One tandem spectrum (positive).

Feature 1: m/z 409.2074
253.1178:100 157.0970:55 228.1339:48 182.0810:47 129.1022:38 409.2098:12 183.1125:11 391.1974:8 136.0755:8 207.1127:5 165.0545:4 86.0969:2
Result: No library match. Formula: undetermined. By mass alone: 157.0970 C7H13N2O2+, 136.0755 C8H10NO+, 129.1022 C6H13N2O+. Retention 151 s.

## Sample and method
Source: Homo sapiens
Mass spectrometer: Q Exactive
Run details: material: feces; method: Q Exactive
Project: AMG SeedGrant
